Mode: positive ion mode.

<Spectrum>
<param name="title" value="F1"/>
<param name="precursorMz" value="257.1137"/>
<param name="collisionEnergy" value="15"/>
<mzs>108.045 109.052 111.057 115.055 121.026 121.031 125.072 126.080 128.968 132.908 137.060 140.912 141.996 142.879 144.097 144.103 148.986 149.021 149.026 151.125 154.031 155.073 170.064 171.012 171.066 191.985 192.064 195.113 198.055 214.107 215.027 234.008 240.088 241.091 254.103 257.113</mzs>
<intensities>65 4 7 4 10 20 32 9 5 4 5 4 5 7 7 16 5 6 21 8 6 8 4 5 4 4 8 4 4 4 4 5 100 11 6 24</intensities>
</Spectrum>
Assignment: Fragments: 240.088 C11H14NO5+, 144.103 C7H14NO2+, 125.072 C6H9N2O+, 108.045 C6H6NO+. Ion formula probably C11H17N2O5+. Confidence 0.67. Observed at 94 s.
Possible structures for C11H16N2O5 [M+H]+ (probability): 1-(beta-Ribofuranosyl)-1,4-dihydronicotinamide, NC(=O)C1=CN(C2OC(CO)C(O)C2O)C=CC1, p=38% | NC(=O)C1=CN(C2OC(CO)C(O)C2O)CC=C1, p=11% | NC(=O)C1=CC=CN(C2OC(CO)C(O)C2O)C1, p=5% | none of these, p=46%

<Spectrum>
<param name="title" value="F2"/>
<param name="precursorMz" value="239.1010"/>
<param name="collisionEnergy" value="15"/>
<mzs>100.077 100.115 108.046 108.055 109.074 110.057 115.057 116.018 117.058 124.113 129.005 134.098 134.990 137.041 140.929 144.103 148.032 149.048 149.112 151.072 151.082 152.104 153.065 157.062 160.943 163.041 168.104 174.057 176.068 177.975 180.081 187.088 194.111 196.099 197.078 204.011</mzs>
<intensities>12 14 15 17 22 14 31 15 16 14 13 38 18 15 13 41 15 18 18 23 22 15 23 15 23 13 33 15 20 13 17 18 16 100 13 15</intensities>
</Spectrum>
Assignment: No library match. No confident formula. By mass alone: 100.077 C5H10NO+. Observed at 96 s.

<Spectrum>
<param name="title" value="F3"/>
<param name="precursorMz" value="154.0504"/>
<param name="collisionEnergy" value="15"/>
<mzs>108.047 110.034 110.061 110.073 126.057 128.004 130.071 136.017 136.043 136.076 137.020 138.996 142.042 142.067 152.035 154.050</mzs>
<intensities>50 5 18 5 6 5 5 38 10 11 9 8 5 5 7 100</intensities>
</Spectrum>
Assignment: The ion is C7H8NO3+. Observed at 99 s.

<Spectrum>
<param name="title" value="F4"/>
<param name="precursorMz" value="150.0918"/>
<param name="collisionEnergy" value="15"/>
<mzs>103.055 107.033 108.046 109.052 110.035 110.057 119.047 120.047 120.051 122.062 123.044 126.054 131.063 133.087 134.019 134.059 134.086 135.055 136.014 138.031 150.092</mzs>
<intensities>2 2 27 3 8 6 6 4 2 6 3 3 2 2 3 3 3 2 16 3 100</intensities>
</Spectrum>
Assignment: The ion is C9H12NO+. This scan alone may not settle the call. Observed at 102 s.

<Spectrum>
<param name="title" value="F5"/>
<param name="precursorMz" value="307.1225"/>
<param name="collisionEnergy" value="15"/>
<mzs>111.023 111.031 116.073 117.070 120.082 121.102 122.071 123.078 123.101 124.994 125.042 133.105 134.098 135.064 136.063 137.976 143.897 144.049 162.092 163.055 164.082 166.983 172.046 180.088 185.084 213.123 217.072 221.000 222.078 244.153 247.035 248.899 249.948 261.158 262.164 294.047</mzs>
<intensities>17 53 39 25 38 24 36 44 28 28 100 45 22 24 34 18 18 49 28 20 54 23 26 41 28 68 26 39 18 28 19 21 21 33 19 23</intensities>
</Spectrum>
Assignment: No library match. No confident formula. By mass alone: 121.102 C9H13+, 120.082 C8H10N+, 117.070 C9H9+. Observed at 103 s.

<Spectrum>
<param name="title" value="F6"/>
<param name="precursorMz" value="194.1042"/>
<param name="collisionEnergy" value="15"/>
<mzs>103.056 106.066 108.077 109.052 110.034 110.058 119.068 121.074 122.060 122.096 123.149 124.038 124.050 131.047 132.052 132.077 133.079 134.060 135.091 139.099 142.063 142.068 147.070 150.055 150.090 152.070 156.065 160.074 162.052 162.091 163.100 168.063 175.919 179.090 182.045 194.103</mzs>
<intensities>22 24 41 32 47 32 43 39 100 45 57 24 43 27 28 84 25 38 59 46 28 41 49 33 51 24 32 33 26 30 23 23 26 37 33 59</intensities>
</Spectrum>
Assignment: The ion is C8H12N5O+. This scan alone may not settle the call. Observed at 103 s.

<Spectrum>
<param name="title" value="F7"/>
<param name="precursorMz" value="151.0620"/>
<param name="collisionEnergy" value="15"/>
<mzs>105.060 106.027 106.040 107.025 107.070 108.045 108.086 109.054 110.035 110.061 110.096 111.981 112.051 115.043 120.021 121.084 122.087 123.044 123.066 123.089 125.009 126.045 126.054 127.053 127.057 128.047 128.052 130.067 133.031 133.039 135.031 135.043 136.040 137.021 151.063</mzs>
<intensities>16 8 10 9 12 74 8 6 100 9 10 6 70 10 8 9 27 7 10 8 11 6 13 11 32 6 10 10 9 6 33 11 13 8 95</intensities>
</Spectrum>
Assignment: Peaks explained: 135.031 C5H3N4O+, 123.066 C5H7N4+, 112.051 C4H6N3O+, 110.035 C4H4N3O+, 107.025 C5H3N2O+, 106.040 C5H4N3+. Ion formula probably C6H7N4O+. Confidence 0.60. Observed at 106 s.

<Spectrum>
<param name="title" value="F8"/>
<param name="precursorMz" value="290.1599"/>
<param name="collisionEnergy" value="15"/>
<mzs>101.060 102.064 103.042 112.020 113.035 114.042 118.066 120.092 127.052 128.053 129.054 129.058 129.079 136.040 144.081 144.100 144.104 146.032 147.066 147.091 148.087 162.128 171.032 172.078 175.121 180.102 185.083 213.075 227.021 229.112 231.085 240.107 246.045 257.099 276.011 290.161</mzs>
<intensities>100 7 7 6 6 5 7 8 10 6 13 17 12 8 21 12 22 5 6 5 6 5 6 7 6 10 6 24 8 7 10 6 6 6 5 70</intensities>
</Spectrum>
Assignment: Ion formula probably C13H24NO6+. This scan alone may not settle the call. Confidence 0.80. Observed at 107 s.

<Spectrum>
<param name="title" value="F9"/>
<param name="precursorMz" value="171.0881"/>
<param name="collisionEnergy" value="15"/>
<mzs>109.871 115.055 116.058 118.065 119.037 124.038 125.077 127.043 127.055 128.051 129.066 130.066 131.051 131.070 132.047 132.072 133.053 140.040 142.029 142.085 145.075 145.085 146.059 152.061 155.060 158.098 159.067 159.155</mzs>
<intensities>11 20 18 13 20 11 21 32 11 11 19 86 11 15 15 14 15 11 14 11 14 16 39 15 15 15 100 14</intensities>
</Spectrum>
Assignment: Ion formula probably C6H11N4O2+. This scan alone may not settle the call. Some main peaks are unassigned, so the spectrum may be mixed. Observed at 108 s.

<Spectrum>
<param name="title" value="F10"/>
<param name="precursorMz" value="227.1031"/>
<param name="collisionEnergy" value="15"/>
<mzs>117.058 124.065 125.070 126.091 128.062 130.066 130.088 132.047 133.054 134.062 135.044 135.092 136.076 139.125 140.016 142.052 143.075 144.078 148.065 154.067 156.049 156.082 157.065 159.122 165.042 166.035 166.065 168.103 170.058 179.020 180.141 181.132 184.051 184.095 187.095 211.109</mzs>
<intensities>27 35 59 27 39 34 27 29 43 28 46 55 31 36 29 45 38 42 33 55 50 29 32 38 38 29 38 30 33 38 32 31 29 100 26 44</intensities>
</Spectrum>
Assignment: Ion formula probably C10H15N2O4+. Another ion of the same compound would help confirm this. Some main peaks are unassigned, so the spectrum may be mixed. Observed at 108 s.

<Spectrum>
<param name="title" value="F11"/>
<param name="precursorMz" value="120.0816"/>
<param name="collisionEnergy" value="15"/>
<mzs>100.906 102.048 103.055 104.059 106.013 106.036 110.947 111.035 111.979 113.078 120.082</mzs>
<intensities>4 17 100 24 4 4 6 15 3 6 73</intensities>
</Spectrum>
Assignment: Ion formula probably C8H10N+. May be an in-source fragment. Confidence 0.69. Observed at 110 s.

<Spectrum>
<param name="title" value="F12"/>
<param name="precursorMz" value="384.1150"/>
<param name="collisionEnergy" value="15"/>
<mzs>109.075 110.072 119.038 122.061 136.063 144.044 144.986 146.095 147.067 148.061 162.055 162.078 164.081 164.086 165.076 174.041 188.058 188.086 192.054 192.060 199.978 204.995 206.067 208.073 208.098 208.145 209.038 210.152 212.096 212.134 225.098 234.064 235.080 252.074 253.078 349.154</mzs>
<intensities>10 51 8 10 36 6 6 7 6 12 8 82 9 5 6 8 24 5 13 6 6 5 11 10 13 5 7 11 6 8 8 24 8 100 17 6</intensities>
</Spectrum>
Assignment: Main product ions: 208.098 C11H14NO3+, 208.073 C9H10N3O3+, 188.058 C8H6N5O+, 162.055 C9H8NO2+, 122.061 C7H8NO+, 110.072 C5H8N3+. [M+H]+ of C14H17N5O8; best candidate, uncertain: S-N6-succinyladenosine, O=C(O)CC(Nc1ncnc2c1ncn2C1OC(CO)C(O)C1O)C(=O)O. Confidence 0.58. Observed at 111 s.
Possible structures for C14H17N5O8 [M+H]+ (probability): S-N6-succinyladenosine, O=C(O)CC(Nc1ncnc2c1ncn2C1OC(CO)C(O)C1O)C(=O)O, p=58% | none of these, p=42%

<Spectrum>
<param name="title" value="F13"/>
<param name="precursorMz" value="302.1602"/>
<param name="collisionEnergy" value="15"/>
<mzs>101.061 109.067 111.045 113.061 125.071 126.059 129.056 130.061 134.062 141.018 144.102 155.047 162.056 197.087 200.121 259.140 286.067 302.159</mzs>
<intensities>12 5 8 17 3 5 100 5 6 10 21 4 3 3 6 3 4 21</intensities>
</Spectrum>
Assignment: Ion formula probably C14H24NO6+. This scan alone may not settle the call. Confidence 0.79. Observed at 111 s.

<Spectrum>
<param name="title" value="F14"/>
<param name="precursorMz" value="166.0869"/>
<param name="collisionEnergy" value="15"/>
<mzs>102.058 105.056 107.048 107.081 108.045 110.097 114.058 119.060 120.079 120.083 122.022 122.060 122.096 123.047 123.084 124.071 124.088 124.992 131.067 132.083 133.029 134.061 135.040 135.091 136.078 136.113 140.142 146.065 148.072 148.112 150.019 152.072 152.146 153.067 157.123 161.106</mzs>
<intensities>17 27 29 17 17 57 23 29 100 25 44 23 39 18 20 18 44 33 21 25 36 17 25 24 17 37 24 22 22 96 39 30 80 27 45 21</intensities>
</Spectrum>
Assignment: Assigned ions: 134.061 C8H8NO+, 122.096 C8H12N+, 122.060 C7H8NO+, 110.097 C7H12N+, 108.045 C6H6NO+, 107.048 C7H7O+. Ion formula probably C9H12NO2+. Some main peaks are unassigned, so the spectrum may be mixed. Observed at 112 s.

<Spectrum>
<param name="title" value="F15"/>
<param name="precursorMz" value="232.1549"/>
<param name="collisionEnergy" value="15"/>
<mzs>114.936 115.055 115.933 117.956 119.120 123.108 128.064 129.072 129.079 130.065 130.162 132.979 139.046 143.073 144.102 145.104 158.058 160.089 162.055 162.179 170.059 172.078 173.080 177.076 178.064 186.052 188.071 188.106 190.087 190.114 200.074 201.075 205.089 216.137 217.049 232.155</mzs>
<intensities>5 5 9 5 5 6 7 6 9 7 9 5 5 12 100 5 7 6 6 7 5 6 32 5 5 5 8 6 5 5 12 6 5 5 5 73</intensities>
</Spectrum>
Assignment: Ion formula probably C11H22NO4+. This scan alone may not settle the call. Confidence 0.85. Observed at 113 s.

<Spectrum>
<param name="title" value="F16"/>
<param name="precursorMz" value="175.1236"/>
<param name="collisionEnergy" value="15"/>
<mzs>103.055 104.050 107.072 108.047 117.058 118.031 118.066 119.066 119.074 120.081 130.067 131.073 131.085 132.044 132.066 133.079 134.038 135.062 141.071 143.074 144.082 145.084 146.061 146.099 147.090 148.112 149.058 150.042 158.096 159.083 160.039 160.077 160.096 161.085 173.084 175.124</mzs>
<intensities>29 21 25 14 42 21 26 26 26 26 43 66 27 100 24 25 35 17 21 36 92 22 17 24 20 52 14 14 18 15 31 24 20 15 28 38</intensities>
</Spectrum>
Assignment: The ion is C11H15N2+. This scan alone may not settle the call. Observed at 116 s.

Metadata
Mass spectrometer: Waters SYNAPT G2-S
